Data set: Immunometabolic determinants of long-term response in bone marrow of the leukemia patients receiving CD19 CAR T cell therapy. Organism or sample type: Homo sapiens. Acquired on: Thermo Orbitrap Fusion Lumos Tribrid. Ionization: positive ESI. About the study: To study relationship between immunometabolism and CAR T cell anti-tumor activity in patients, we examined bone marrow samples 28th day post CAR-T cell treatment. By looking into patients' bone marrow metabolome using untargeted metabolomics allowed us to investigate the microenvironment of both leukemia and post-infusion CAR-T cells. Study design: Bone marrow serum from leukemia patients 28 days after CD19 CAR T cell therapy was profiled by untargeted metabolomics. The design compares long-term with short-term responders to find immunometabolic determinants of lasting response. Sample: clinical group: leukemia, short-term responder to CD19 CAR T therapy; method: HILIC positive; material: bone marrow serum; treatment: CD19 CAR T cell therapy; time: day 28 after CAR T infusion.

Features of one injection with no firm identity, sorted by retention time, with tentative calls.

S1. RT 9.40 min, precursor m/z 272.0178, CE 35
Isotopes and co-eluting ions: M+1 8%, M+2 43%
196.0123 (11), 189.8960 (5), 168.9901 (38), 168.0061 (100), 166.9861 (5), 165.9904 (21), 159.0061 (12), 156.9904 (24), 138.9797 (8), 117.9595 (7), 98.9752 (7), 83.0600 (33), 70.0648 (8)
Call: Fragments with one fitting formula: 70.0648 C4H8N+. No confident formula. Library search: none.

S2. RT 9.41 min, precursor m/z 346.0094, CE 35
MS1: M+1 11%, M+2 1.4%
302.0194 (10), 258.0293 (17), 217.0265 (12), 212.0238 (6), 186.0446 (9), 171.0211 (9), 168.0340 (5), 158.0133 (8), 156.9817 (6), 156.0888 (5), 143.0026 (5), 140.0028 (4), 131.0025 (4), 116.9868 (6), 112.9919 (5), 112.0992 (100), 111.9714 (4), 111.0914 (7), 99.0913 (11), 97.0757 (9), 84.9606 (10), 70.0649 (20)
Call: Reads as metal adduct ion. (p = 0.73)

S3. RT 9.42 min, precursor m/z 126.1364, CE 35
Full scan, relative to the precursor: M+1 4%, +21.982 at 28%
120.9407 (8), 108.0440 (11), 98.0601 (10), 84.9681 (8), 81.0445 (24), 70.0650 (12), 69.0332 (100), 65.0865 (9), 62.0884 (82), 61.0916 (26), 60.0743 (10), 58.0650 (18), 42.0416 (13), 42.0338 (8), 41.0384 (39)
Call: No confident formula. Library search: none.

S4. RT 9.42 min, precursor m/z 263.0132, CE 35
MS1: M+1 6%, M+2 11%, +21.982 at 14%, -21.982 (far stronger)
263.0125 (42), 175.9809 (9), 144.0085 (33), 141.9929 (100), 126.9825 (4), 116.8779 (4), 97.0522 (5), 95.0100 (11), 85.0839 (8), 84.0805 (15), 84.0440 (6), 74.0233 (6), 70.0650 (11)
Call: Likely Cystine, NC(CSSCC(N)C(=O)O)C(=O)O (C6H12N2O4S2, [M+Na]+). (p = 0.85).
Peak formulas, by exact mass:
- 263.0125 = C6H12N2NaO4S2+ precursor
- 175.9809 = C3H7NNaO2S2+ (C3H5NO2 lost)
- 144.0085 = C3H7NNaO2S+
- 141.9929 = C3H5NNaO2S+
- 126.9825 = C3H4NaO2S+
- 95.0100 = C3H4NaO2+
- 84.0805 = C5H10N+
- 84.0440 = C4H6NO+
- 74.0233 = C2H4NO2+
- 70.0650 = C4H8N+
Candidates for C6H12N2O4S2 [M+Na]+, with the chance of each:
- 0.85 Cystine, NC(CSSCC(N)C(=O)O)C(=O)O
- 0.15 other

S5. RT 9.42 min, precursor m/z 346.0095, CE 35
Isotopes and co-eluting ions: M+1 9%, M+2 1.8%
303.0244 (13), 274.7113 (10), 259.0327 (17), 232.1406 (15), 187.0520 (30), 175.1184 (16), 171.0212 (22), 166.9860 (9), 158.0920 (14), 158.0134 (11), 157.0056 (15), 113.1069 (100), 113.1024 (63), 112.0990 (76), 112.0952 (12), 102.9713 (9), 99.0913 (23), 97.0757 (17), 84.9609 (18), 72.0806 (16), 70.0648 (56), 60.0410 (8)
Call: Reads as metal adduct ion. This scan alone may not settle the call. (p = 0.71)

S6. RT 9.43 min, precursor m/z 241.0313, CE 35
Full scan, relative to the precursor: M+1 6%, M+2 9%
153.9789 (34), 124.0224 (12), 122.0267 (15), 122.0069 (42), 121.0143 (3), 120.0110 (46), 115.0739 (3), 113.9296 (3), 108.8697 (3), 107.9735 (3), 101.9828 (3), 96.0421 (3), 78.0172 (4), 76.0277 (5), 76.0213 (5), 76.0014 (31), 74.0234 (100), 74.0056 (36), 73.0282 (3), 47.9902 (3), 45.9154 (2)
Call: Likely Cystine, NC(CSSCC(N)C(=O)O)C(=O)O (C6H12N2O4S2, [M+H]+). (p = 0.88).
Peak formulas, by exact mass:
- 122.0267 = C3H8NO2S+
- 120.0110 = C3H6NO2S+
- 76.0213 = C2H6NS+
- 74.0234 = C2H4NO2+
- 74.0056 = C2H4NS+
Candidates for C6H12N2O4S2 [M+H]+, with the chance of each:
- 0.88 Cystine, NC(CSSCC(N)C(=O)O)C(=O)O
- 0.12 other

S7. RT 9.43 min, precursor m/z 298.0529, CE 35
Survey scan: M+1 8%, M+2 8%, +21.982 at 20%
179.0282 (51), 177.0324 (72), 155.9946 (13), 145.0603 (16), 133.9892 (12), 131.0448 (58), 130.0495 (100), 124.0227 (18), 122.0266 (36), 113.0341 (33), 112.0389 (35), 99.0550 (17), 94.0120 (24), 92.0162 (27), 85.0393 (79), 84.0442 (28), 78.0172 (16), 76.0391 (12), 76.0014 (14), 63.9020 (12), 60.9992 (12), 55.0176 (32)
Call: [M+H]+ of C8H15N3O5S2; probably Cystinylglycine, NC(CSSCC(N)C(=O)NCC(=O)O)C(=O)O or a near isomer. Another ion of the same compound would help confirm this. (p = 0.78).
Peak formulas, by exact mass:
- 177.0324 = C5H9N2O3S+
- 145.0603 = C5H9N2O3+
- 131.0448 = C4H7N2O3+
- 130.0495 = C5H8NO3+
- 124.0227 = C2H6NO5+
- 122.0266 = C3H8NO2S+
- 113.0341 = C4H5N2O2+
- 112.0389 = C5H6NO2+
- 99.0550 = C4H7N2O+
- 92.0162 = C2H6NOS+
- 85.0393 = C3H5N2O+
- 84.0442 = C4H6NO+
- 76.0391 = C2H6NO2+
- 55.0176 = C3H3O+

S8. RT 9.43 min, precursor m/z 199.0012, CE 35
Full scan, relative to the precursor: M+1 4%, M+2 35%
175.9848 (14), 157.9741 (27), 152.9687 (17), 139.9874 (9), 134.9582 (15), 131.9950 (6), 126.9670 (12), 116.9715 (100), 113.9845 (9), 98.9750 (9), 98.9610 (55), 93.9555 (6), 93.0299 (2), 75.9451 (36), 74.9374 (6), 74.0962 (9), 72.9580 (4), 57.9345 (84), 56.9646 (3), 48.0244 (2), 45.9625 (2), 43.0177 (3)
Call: Reads as inorganic or metal-containing ion. (p = 0.80)

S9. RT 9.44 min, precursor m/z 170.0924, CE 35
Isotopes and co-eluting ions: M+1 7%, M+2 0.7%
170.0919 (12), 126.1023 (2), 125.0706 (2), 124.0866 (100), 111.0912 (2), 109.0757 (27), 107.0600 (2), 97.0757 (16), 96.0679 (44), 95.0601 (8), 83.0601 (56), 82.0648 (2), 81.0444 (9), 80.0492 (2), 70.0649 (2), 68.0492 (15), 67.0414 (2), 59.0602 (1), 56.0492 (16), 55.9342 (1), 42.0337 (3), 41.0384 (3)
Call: Likely 1-Methyl-L-histidine, Cn1cnc(CC(N)C(=O)O)c1 (C7H11N3O2, [M+H]+). (p = 0.88).
Peak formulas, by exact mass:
- 170.0919 = C7H12N3O2+ precursor
- 124.0866 = C6H10N3+ (CH2O2 lost)
- 109.0757 = C6H9N2+ (CH3NO2 lost)
- 97.0757 = C5H9N2+ (piece *Cc1cn(C)cn1)
- 95.0601 = C5H7N2+ (piece *Cc1cn(C)cn1)
- 83.0601 = C4H7N2+ (piece *c1cn(C)cn1)
- 81.0444 = C4H5N2+ (piece *c1cn(C)cn1)
- 68.0492 = C4H6N+
- 56.0492 = C3H6N+
Candidates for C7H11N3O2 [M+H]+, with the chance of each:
- 0.88 1-Methyl-L-histidine, Cn1cnc(CC(N)C(=O)O)c1
- 0.12 other

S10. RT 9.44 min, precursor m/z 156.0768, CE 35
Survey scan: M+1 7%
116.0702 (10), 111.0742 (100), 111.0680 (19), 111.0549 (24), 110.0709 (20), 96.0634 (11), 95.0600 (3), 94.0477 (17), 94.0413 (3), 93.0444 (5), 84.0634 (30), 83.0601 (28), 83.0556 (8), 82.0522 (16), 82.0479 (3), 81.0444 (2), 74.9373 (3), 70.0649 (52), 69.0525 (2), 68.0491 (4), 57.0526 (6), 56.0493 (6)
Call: Ion formula C6H10N3O2+; adduct and structure open. Much of the strong signal is not assigned to this ion.

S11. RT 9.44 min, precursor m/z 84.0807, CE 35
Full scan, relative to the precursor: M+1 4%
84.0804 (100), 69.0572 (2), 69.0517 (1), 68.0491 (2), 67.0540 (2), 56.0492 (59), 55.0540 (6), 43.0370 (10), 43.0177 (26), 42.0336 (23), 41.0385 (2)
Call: Tentative composition C5H10N+. (p = 0.86).
Peak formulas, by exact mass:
- 84.0804 = C5H10N+ precursor
- 56.0492 = C3H6N+ (C2H4 lost)
- 55.0540 = C4H7+ (CH3N lost)
- 42.0336 = C2H4N+ (C3H6 lost)
- 41.0385 = C3H5+ (C2H5N lost)

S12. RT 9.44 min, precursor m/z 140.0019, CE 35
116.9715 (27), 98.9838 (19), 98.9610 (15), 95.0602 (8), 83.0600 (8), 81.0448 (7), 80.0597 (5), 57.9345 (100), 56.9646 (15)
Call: Reads as inorganic or metal-containing ion. (p = 0.80)

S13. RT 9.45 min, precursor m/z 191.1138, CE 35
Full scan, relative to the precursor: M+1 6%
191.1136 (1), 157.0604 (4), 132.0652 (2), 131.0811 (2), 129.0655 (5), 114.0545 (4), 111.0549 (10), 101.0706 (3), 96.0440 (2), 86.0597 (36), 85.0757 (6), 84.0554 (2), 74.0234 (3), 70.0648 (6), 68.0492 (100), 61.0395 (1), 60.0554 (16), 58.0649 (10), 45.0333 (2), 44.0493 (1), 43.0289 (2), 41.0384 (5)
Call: [M+H]+ of C6H14N4O3; best candidate, uncertain: gamma-Hydroxy-arginine, N=C(N)NCC(O)CC(N)C(=O)O. Class: Carboxylic acids and derivatives. (p = 0.63).
Peak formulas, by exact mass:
- 191.1136 = C6H15N4O3+ precursor
- 129.0655 = C5H9N2O2+ (CH6N2O lost)
- 111.0549 = C5H7N2O+ (CH8N2O2 lost)
- 86.0597 = C4H8NO+
- 85.0757 = C4H9N2+
- 70.0648 = C4H8N+
- 68.0492 = C4H6N+
- 58.0649 = C3H8N+
- 41.0384 = C3H5+
Candidates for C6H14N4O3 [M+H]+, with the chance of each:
- 0.63 gamma-Hydroxy-arginine, N=C(N)NCC(O)CC(N)C(=O)O
- 0.37 other

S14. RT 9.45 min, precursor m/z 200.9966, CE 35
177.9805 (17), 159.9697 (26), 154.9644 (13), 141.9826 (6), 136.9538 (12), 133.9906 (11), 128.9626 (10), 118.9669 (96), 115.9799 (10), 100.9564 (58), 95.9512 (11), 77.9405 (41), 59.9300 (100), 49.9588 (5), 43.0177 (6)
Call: Reads as inorganic or metal-containing ion. (p = 0.80)

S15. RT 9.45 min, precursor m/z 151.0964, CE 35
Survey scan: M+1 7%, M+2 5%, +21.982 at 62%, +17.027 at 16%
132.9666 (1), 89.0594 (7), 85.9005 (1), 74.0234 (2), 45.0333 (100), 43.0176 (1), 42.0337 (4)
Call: Likely Triethylene glycol, OCCOCCOCCO (C6H14O4, [M+H]+). Class: Organooxygen compounds. (p = 0.77).
Peak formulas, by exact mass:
- 89.0594 = C4H9O2+ (piece *CCOCCO)
- 45.0333 = C2H5O+
Candidates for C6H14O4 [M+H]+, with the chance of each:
- 0.77 Triethylene glycol, OCCOCCOCCO
- 0.23 other
